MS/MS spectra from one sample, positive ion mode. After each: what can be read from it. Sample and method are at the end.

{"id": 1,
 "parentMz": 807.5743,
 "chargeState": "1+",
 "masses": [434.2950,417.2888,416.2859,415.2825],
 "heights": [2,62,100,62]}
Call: Best ion formula, uncertain: C48H80NaO8+. tR 9.0 min.

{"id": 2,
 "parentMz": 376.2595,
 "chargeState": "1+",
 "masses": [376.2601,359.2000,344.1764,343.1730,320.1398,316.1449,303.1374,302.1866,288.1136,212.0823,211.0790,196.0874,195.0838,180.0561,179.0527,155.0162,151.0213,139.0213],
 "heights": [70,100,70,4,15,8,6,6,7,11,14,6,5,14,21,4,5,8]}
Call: Best ion formula, uncertain: C21H34N3O3+. tR 9.9 min.

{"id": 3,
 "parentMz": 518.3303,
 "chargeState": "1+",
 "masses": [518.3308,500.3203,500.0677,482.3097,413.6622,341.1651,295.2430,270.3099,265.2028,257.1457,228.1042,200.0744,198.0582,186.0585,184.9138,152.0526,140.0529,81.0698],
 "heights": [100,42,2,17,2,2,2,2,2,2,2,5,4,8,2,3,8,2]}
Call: Main product ions: 500.3203 C30H46NO3S+, 482.3097 C30H44NO2S+. Likely formula C30H47NO4S ([M+H]+, ion C30H48NO4S+). Estimated probability 0.74. tR 8.1 min.

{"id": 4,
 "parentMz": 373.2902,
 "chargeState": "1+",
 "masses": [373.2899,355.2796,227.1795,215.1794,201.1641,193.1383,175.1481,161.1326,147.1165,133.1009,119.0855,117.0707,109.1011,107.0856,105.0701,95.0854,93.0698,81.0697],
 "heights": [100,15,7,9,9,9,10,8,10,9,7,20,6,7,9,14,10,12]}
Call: Losses from the precursor: H2O to 355.2796. By mass alone: 95.0854 C7H11+, 93.0698 C7H9+, 81.0697 C6H9+. tR 9.4 min.

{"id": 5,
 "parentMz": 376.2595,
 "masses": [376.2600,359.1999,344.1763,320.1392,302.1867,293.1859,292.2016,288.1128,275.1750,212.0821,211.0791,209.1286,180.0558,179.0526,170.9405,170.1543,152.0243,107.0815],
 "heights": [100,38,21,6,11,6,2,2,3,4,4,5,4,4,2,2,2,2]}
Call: Best ion formula, uncertain: C21H34N3O3+. tR 9.9 min.

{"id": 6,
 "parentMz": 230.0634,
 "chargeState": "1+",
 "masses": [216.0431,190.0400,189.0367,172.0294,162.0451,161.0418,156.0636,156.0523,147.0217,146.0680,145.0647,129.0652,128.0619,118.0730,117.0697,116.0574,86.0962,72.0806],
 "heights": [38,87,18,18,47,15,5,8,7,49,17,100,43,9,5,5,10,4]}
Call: The ion is C13H12NOS+. This scan alone may not settle the call. Some main peaks are unassigned, so the spectrum may be mixed. tR 9.0 min.

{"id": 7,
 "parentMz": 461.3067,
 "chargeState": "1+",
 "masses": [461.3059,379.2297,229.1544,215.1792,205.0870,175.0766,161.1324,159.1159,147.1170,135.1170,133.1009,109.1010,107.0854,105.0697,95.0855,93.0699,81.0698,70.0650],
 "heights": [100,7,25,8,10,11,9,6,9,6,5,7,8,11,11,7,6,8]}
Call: By mass alone: 161.1324 C12H17+, 105.0697 C8H9+, 95.0855 C7H11+. tR 9.2 min.

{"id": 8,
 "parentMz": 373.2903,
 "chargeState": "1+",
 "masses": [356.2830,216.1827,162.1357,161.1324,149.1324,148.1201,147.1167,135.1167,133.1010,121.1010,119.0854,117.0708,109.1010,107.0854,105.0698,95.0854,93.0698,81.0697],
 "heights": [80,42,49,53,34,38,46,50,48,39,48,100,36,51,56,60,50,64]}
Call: By mass alone: 105.0698 C8H9+, 95.0854 C7H11+, 81.0697 C6H9+. tR 9.5 min.

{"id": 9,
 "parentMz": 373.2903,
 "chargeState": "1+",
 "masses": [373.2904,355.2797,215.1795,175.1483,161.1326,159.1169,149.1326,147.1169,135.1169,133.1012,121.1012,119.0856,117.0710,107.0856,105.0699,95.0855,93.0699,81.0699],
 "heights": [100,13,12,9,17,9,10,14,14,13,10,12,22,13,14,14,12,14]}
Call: Losses from the precursor: H2O to 355.2797. By mass alone: 161.1326 C12H17+, 147.1169 C11H15+, 81.0699 C6H9+. tR 9.5 min.

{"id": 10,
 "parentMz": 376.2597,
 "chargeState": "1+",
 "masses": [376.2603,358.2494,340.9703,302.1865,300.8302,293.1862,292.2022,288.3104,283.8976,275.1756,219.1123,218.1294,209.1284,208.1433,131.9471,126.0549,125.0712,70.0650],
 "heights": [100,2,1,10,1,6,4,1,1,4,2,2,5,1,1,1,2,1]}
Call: Fragments: 302.1865 C17H24N3O2+, 293.1862 C16H25N2O3+. [M+H]+ of C21H33N3O3; best candidate, uncertain: CC(C)(C)C(=O)Nc1cc(NC(=O)C(C)(C)C)cc(NC(=O)C(C)(C)C)c1. Estimated probability 0.68. tR 9.8 min.
Possible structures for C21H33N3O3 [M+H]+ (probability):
CC(C)(C)C(=O)Nc1cc(NC(=O)C(C)(C)C)cc(NC(=O)C(C)(C)C)c1, p=68%
not listed, p=32%

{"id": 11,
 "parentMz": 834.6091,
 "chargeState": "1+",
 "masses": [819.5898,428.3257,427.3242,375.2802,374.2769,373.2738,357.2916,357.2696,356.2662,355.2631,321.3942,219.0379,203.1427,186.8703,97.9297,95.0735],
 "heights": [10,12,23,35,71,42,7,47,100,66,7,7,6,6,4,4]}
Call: Fragments: 373.2738 C24H37O3+, 355.2631 C24H35O2+, 203.1427 C14H19O+. Best ion formula, uncertain: C48H84NO10+. tR 8.0 min.

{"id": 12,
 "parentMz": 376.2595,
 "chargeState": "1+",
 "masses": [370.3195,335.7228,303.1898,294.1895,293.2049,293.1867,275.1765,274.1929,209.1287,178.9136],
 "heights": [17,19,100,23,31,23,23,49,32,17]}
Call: The ion is C21H34N3O3+. This scan alone may not settle the call. Some main peaks are unassigned, so the spectrum may be mixed. tR 9.7 min.

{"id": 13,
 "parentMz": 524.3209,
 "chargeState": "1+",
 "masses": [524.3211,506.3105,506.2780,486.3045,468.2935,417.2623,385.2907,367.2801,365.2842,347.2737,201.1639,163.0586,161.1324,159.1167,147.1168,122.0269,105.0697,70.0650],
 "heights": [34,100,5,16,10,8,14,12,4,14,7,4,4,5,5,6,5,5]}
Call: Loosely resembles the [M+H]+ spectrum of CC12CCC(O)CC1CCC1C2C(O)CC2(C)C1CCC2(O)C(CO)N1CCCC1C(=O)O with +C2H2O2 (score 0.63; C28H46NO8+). Losses from the precursor: H2O to 506.3105. By mass alone: 105.0697 C8H9+. tR 8.2 min.

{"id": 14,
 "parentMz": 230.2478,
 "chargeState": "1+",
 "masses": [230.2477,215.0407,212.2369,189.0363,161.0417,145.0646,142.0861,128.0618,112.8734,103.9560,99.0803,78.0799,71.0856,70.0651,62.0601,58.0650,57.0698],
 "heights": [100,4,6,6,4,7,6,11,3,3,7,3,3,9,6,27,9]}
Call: Likely formula C14H31NO ([M+H]+, ion C14H32NO+). Estimated probability 0.87. tR 9.9 min.

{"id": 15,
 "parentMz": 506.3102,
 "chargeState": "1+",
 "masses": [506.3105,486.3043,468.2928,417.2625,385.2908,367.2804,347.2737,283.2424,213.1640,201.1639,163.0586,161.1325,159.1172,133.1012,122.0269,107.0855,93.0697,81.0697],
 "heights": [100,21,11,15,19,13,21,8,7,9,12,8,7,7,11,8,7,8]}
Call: Losses from the precursor: HF to 486.3043. By mass alone: 161.1325 C12H17+, 107.0855 C8H11+, 81.0697 C6H9+. tR 8.2 min.

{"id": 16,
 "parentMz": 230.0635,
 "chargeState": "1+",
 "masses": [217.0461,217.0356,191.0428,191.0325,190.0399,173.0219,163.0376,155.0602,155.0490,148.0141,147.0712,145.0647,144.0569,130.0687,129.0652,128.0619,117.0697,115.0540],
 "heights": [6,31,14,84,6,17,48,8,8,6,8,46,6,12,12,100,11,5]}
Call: The ion is C13H12NOS+. This scan alone may not settle the call. Some main peaks are unassigned, so the spectrum may be mixed. tR 9.1 min.

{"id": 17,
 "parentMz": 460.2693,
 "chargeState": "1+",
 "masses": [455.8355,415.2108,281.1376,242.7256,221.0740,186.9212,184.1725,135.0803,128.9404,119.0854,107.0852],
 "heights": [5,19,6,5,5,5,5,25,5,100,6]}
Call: Candidate ion formulas, none certain: C26H38NO6+ 0.84. Losses from the precursor: C2H7N to 415.2108. By mass alone: 135.0803 C9H11O+, 119.0854 C9H11+, 107.0852 C8H11+. tR 9.7 min.

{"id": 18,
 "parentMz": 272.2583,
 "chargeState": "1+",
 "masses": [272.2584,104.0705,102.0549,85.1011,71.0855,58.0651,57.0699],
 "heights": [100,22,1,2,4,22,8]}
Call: Likely 2-(Dodecyldimethylammonio)acetate, CCCCCCCCCCCC[N+](C)(C)CC(=O)[O-] or a close isomer (C16H33NO2, [M+H]+). Likely class: Carboxylic acids and derivatives. Estimated probability 0.82. tR 9.5 min.
Possible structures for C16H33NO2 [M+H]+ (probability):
2-(Dodecyldimethylammonio)acetate, CCCCCCCCCCCC[N+](C)(C)CC(=O)[O-], p=82%
not listed, p=18%

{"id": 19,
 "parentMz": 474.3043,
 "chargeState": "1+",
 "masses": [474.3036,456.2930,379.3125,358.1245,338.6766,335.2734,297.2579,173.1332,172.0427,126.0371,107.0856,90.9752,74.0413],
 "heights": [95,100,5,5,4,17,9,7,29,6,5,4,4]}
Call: Best ion formula, uncertain: C28H44NO3S+. This ion alone may not settle the call. Estimated probability 0.59. tR 7.9 min.

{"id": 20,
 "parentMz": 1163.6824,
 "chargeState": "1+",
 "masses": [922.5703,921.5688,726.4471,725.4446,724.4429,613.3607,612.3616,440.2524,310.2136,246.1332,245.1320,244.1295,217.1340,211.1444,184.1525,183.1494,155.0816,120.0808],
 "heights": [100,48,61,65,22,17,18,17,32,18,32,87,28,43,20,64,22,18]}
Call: By mass alone: 155.0816 C7H11N2O2+, 120.0808 C8H10N+. tR 7.6 min.

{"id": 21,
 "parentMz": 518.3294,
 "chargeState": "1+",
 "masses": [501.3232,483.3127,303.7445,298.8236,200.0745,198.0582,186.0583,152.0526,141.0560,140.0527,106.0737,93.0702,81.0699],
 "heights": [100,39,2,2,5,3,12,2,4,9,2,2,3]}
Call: Best ion formula, uncertain: C30H48NO4S+. This scan alone may not settle the call. tR 8.1 min.

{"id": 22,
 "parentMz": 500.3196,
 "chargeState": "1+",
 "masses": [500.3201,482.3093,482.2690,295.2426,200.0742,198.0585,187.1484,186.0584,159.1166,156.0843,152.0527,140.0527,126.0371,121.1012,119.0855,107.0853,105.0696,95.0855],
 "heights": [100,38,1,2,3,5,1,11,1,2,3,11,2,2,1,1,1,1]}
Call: Best ion formula, uncertain: C30H46NO3S+. This ion alone may not settle the call. Estimated probability 0.79. tR 8.1 min.

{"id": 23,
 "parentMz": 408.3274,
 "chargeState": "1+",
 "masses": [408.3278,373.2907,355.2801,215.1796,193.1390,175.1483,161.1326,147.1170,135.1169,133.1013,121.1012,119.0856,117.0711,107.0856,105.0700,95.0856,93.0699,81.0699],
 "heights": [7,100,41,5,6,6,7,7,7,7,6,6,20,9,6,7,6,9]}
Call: Losses from the precursor: H2O + NH3 to 373.2907. By mass alone: 135.1169 C10H15+, 107.0856 C8H11+, 81.0699 C6H9+. tR 9.5 min.

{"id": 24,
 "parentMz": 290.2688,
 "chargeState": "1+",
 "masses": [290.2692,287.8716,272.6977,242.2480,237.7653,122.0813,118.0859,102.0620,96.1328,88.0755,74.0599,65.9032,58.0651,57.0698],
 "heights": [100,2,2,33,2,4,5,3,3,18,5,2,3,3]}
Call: Best ion formula, uncertain: C16H36NO3+. Estimated probability 0.50. tR 9.7 min.
Possible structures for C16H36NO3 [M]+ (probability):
dodecyl-hydroxy-bis(2-hydroxyethyl)azanium, CCCCCCCCCCCC[N+](O)(CCO)CCO, p=43%
not listed, p=57%

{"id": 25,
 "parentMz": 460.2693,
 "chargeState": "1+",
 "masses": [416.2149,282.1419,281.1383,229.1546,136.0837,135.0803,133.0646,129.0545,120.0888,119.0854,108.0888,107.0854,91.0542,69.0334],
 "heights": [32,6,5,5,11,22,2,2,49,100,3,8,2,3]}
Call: By mass alone: 135.0803 C9H11O+, 119.0854 C9H11+, 107.0854 C8H11+. tR 10.0 min.

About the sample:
Sample origin: Bifidobacterium longum
Instrument: Orbitrap Fusion Lumos
Preparation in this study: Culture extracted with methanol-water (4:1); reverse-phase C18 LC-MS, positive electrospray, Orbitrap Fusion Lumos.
Time: 8 hours
Extract: methanol-water (4:1)
Material: culture
Method: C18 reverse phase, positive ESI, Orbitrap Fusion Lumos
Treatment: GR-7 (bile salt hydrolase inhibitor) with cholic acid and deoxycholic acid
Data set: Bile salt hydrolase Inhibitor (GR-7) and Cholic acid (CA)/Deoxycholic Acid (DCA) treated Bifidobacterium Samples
